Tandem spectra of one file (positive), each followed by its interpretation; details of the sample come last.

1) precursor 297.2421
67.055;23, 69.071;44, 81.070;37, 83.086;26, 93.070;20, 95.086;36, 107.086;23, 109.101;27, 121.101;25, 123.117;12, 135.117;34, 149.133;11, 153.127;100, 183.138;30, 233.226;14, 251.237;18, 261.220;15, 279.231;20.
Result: Probably FA 18:2;O, C18H32O3, as [M+H]+. It comes off at 405 s.
Annotated peaks: 67.055 = C5H7+; 69.071 = C5H9+; 81.070 = C6H9+; 83.086 = C6H11+; 93.070 = C7H9+; 95.086 = C7H11+; 107.086 = C8H11+; 109.101 = C8H13+; 121.101 = C9H13+; 123.117 = C9H15+; 135.117 = C10H15+; 149.133 = C11H17+; 153.127 = C10H17O+; 183.138 = C11H19O2+; 251.237 = C17H31O+

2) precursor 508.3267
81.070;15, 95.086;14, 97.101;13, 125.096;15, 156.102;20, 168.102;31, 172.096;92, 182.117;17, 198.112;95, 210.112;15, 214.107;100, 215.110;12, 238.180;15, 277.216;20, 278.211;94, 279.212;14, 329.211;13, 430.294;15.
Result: Best ion formula, uncertain: C28H46NO7+. It comes off at 374 s.
Annotated peaks: 81.070 = C6H9+; 95.086 = C7H11+; 97.101 = C7H13+; 125.096 = C8H13O+; 156.102 = C8H14NO2+; 168.102 = C9H14NO2+; 172.096 = C8H14NO3+; 182.117 = C10H16NO2+; 198.112 = C10H16NO3+; 214.107 = C10H16NO4+; 238.180 = C14H24NO2+; 277.216 = C18H29O2+; 329.211 = C21H29O3+

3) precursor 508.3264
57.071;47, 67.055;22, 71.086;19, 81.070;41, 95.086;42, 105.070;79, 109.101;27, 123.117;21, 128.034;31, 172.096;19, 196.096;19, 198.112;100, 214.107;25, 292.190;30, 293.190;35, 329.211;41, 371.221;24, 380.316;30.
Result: Best ion formula, uncertain: C28H46NO7+. It comes off at 398 s.
Annotated peaks: 57.071 = C4H9+; 67.055 = C5H7+; 71.086 = C5H11+; 81.070 = C6H9+; 95.086 = C7H11+; 105.070 = C8H9+; 109.101 = C8H13+; 123.117 = C9H15+; 128.034 = C5H6NO3+; 172.096 = C8H14NO3+; 196.096 = C10H14NO3+; 198.112 = C10H16NO3+; 214.107 = C10H16NO4+; 380.316 = C23H42NO3+

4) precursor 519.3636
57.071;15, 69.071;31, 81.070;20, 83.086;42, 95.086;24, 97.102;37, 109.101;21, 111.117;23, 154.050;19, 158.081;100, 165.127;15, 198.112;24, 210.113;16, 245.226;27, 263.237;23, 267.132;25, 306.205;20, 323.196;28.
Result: Low-mass fragments fit 165.127 C11H17O+, 154.050 C7H8NO3+, 111.117 C8H15+, 109.101 C8H13+, 97.102 C7H13+, 95.086 C7H11+, 83.086 C6H11+, 81.070 C6H9+. No confident formula. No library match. It comes off at 370 s.

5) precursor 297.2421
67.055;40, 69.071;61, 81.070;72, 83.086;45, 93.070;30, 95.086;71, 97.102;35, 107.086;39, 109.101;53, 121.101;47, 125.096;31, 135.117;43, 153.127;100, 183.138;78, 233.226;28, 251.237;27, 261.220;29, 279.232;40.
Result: Probably FA 18:2;O, C18H32O3, as [M+H]+. It comes off at 409 s.
Annotated peaks: 67.055 = C5H7+; 69.071 = C5H9+; 81.070 = C6H9+; 83.086 = C6H11+; 93.070 = C7H9+; 95.086 = C7H11+; 97.102 = C7H13+; 107.086 = C8H11+; 109.101 = C8H13+; 121.101 = C9H13+; 125.096 = C8H13O+; 135.117 = C10H15+; 153.127 = C10H17O+; 183.138 = C11H19O2+; 251.237 = C17H31O+; 279.232 = C18H31O2+

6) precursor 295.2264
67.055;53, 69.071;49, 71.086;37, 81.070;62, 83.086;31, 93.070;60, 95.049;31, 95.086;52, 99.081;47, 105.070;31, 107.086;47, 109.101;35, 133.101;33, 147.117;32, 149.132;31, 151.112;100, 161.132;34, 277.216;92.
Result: Likely formula C18H30O3 ([M+H]+, ion C18H31O3+). It comes off at 391 s.
Annotated peaks: 67.055 = C5H7+; 69.071 = C5H9+; 71.086 = C5H11+; 81.070 = C6H9+; 83.086 = C6H11+; 93.070 = C7H9+; 95.049 = C6H7O+; 95.086 = C7H11+; 99.081 = C6H11O+; 105.070 = C8H9+; 107.086 = C8H11+; 109.101 = C8H13+; 133.101 = C10H13+; 147.117 = C11H15+; 149.132 = C11H17+; 151.112 = C10H15O+; 161.132 = C12H17+; 277.216 = C18H29O2+

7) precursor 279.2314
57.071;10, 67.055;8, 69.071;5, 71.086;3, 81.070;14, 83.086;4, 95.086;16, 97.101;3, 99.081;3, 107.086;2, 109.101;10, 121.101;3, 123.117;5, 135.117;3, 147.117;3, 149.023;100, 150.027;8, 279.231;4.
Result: Composition C18H31O2+; not identified further. Some main peaks are unassigned, so the spectrum may be mixed. It comes off at 393 s.

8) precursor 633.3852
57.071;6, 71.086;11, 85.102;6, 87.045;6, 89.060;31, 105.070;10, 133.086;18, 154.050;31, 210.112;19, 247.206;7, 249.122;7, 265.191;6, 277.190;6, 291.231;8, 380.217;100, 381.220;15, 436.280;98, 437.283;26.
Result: Low-mass fragments fit 133.086 C6H13O3+, 105.070 C8H9+, 89.060 C4H9O2+, 87.045 C4H7O2+, 85.102 C6H13+. No confident formula. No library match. It comes off at 409 s.

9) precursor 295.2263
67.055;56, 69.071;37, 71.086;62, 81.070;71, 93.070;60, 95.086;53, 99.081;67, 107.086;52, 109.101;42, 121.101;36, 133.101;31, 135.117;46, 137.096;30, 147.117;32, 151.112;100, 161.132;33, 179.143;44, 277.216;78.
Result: Likely formula C18H30O3 ([M+H]+, ion C18H31O3+). It comes off at 379 s.
Annotated peaks: 67.055 = C5H7+; 69.071 = C5H9+; 71.086 = C5H11+; 81.070 = C6H9+; 93.070 = C7H9+; 95.086 = C7H11+; 99.081 = C6H11O+; 107.086 = C8H11+; 109.101 = C8H13+; 121.101 = C9H13+; 133.101 = C10H13+; 135.117 = C10H15+; 137.096 = C9H13O+; 147.117 = C11H15+; 151.112 = C10H15O+; 161.132 = C12H17+; 179.143 = C12H19O+

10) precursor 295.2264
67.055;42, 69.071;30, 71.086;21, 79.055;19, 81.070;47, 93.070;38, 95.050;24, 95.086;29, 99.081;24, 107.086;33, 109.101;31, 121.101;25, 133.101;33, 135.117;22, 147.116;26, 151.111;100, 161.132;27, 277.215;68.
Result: Likely formula C18H30O3 ([M+H]+, ion C18H31O3+). Class: Fatty Acyls. It comes off at 383 s.
Annotated peaks: 67.055 = C5H7+; 69.071 = C5H9+; 71.086 = C5H11+; 79.055 = C6H7+; 81.070 = C6H9+; 93.070 = C7H9+; 95.050 = C6H7O+; 95.086 = C7H11+; 99.081 = C6H11O+; 107.086 = C8H11+; 109.101 = C8H13+; 121.101 = C9H13+; 133.101 = C10H13+; 135.117 = C10H15+; 147.116 = C11H15+; 151.111 = C10H15O+; 161.132 = C12H17+

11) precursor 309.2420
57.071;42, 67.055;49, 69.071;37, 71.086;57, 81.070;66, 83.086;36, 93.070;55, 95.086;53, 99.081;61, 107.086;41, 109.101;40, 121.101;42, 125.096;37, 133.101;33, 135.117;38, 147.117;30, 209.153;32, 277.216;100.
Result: Composition C19H33O3+; not identified further. It comes off at 385 s.
Annotated peaks: 57.071 = C4H9+; 67.055 = C5H7+; 69.071 = C5H9+; 71.086 = C5H11+; 81.070 = C6H9+; 83.086 = C6H11+; 93.070 = C7H9+; 95.086 = C7H11+; 99.081 = C6H11O+; 107.086 = C8H11+; 109.101 = C8H13+; 121.101 = C9H13+; 125.096 = C8H13O+; 133.101 = C10H13+; 135.117 = C10H15+; 147.117 = C11H15+; 209.153 = C13H21O2+

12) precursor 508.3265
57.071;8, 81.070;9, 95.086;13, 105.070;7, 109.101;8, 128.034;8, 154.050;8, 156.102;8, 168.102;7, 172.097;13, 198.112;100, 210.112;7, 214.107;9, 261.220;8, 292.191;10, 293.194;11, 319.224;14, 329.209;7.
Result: Best ion formula, uncertain: C28H46NO7+. It comes off at 387 s.
Annotated peaks: 57.071 = C4H9+; 81.070 = C6H9+; 95.086 = C7H11+; 105.070 = C8H9+; 109.101 = C8H13+; 128.034 = C5H6NO3+; 154.050 = C7H8NO3+; 156.102 = C8H14NO2+; 168.102 = C9H14NO2+; 172.097 = C8H14NO3+; 198.112 = C10H16NO3+; 210.112 = C11H16NO3+; 214.107 = C10H16NO4+; 292.191 = C17H26NO3+

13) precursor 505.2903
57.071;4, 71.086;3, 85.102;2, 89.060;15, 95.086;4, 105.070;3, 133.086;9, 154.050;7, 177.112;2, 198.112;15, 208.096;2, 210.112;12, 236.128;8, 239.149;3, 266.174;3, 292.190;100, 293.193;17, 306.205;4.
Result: Low-mass fragments fit 133.086 C6H13O3+, 89.060 C4H9O2+. No confident formula. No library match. It comes off at 396 s.

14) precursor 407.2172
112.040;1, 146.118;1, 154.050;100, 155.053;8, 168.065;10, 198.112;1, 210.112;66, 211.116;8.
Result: Low-mass fragments fit 168.065 C8H10NO3+, 154.050 C7H8NO3+. No confident formula. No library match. It comes off at 404 s.

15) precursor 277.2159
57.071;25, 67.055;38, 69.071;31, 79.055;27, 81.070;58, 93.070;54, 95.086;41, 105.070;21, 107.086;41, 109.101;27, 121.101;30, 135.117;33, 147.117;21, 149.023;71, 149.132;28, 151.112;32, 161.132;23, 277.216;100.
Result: Composition C18H29O2+; not identified further. May be an in-source fragment. It comes off at 389 s.
Annotated peaks: 57.071 = C4H9+; 67.055 = C5H7+; 69.071 = C5H9+; 79.055 = C6H7+; 81.070 = C6H9+; 93.070 = C7H9+; 95.086 = C7H11+; 105.070 = C8H9+; 107.086 = C8H11+; 109.101 = C8H13+; 121.101 = C9H13+; 135.117 = C10H15+; 147.117 = C11H15+; 149.132 = C11H17+; 151.112 = C10H15O+; 161.132 = C12H17+; 277.216 = precursor

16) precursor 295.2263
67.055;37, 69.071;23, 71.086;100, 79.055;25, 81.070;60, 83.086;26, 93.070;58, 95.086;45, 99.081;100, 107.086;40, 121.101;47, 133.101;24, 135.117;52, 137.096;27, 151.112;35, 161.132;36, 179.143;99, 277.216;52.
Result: Likely formula C18H30O3 ([M+H]+, ion C18H31O3+). Class: Fatty Acyls. It comes off at 376 s.
Annotated peaks: 67.055 = C5H7+; 69.071 = C5H9+; 71.086 = C5H11+; 79.055 = C6H7+; 81.070 = C6H9+; 83.086 = C6H11+; 93.070 = C7H9+; 95.086 = C7H11+; 99.081 = C6H11O+; 107.086 = C8H11+; 121.101 = C9H13+; 133.101 = C10H13+; 135.117 = C10H15+; 137.096 = C9H13O+; 151.112 = C10H15O+; 161.132 = C12H17+; 179.143 = C12H19O+

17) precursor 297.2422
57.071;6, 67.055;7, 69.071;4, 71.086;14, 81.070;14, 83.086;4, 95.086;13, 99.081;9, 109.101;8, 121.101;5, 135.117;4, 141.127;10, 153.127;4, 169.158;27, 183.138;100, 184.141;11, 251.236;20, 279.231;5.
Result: Likely formula C18H32O3 ([M+H]+, ion C18H33O3+). It comes off at 402 s.
Annotated peaks: 57.071 = C4H9+; 67.055 = C5H7+; 69.071 = C5H9+; 71.086 = C5H11+; 81.070 = C6H9+; 95.086 = C7H11+; 99.081 = C6H11O+; 109.101 = C8H13+; 121.101 = C9H13+; 141.127 = C9H17O+; 153.127 = C10H17O+; 169.158 = C11H21O+; 183.138 = C11H19O2+; 251.236 = C17H31O+

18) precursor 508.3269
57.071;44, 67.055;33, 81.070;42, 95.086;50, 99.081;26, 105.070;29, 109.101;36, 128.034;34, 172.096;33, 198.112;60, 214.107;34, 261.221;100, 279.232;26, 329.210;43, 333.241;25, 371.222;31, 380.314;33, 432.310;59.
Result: Low-mass fragments fit 128.034 C5H6NO3+, 109.101 C8H13+, 105.070 C8H9+, 99.081 C6H11O+, 95.086 C7H11+, 81.070 C6H9+. No confident formula. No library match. It comes off at 402 s.

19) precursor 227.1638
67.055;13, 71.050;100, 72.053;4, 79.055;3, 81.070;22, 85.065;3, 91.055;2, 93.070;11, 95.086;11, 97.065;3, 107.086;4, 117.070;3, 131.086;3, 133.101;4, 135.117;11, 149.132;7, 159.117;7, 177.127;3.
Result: A weak lead: FA 12:2;O methyl ester, C13H22O3, [M+H]+. It comes off at 374 s.
Annotated peaks: 67.055 = C5H7+; 71.050 = C4H7O+; 81.070 = C6H9+; 93.070 = C7H9+; 95.086 = C7H11+; 133.101 = C10H13+; 135.117 = C10H15+; 149.132 = C11H17+; 159.117 = C12H15+

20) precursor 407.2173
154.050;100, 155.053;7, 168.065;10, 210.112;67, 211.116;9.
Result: Low-mass fragments fit 168.065 C8H10NO3+, 154.050 C7H8NO3+. No confident formula. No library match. It comes off at 400 s.

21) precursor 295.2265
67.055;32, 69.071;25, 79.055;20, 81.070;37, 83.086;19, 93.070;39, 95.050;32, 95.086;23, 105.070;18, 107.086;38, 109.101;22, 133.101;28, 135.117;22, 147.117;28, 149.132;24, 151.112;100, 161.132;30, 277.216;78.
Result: Likely formula C18H30O3 ([M+H]+, ion C18H31O3+). It comes off at 387 s.
Annotated peaks: 67.055 = C5H7+; 69.071 = C5H9+; 79.055 = C6H7+; 81.070 = C6H9+; 83.086 = C6H11+; 93.070 = C7H9+; 95.050 = C6H7O+; 95.086 = C7H11+; 105.070 = C8H9+; 107.086 = C8H11+; 109.101 = C8H13+; 133.101 = C10H13+; 135.117 = C10H15+; 147.117 = C11H15+; 149.132 = C11H17+; 151.112 = C10H15O+; 161.132 = C12H17+

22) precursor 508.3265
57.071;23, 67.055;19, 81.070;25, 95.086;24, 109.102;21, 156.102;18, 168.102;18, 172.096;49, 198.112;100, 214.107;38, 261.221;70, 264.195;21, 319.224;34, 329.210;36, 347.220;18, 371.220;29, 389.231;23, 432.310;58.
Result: Best ion formula, uncertain: C28H46NO7+. A better scan would help confirm this. It comes off at 383 s.
Annotated peaks: 57.071 = C4H9+; 67.055 = C5H7+; 81.070 = C6H9+; 95.086 = C7H11+; 109.102 = C8H13+; 156.102 = C8H14NO2+; 168.102 = C9H14NO2+; 172.096 = C8H14NO3+; 198.112 = C10H16NO3+; 432.310 = C26H42NO4+

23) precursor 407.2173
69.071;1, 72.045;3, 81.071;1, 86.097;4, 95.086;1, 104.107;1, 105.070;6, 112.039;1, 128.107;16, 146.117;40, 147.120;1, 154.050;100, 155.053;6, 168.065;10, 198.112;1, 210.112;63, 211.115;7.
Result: Low-mass fragments fit 146.117 C7H16NO2+, 128.107 C7H14NO+, 105.070 C8H9+. No confident formula. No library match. It comes off at 411 s.

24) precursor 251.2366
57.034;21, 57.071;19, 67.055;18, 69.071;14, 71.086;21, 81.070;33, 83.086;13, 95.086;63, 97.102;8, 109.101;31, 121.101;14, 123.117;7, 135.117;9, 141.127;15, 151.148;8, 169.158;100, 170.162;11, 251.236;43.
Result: Likely formula C17H30O ([M+H]+, ion C17H31O+). Class: Organooxygen compounds. It comes off at 402 s.
Annotated peaks: 57.034 = C3H5O+; 57.071 = C4H9+; 67.055 = C5H7+; 69.071 = C5H9+; 71.086 = C5H11+; 81.070 = C6H9+; 83.086 = C6H11+; 95.086 = C7H11+; 97.102 = C7H13+; 109.101 = C8H13+; 121.101 = C9H13+; 123.117 = C9H15+; 135.117 = C10H15+; 141.127 = C9H17O+; 151.148 = C11H19+; 169.158 = C11H21O+; 251.236 = precursor
Chance of each structure for C17H30O [M+H]+: CCCCCCCCC(=O)C=CC1CCCCC1 (in silico) (0.11); other (0.89)

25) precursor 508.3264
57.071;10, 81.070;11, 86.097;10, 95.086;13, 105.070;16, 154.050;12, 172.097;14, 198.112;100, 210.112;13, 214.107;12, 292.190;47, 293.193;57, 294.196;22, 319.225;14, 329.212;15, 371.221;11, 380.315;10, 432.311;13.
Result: Best ion formula, uncertain: C28H46NO7+. It comes off at 394 s.
Annotated peaks: 57.071 = C4H9+; 81.070 = C6H9+; 86.097 = C5H12N+; 95.086 = C7H11+; 105.070 = C8H9+; 154.050 = C7H8NO3+; 172.097 = C8H14NO3+; 198.112 = C10H16NO3+; 210.112 = C11H16NO3+; 329.212 = C21H29O3+; 432.311 = C26H42NO4+

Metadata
The study covers: Alternaria sp. CIGOM4, Penicillium echinulatum CONTIG4, Biatriospora sp. CIGOM2, Penicillium sp. CIGOM10
Instrument: Q Exactive Plus
Study design: Fungal strains from deep-sea sediments of the Gulf of Mexico were grown on rice medium under different temperature and light conditions (OSMAC) to explore chemical diversity and antimicrobial potential. Extracts were profiled by LC-MS/MS and molecular networking.
Extract: methanol-chloroform 1:1, defatted with hexane
Material: fungal solid rice culture extract
Study: SELECTED DEEP SEA SEDIMENT FUNGI CIGOM 20211012
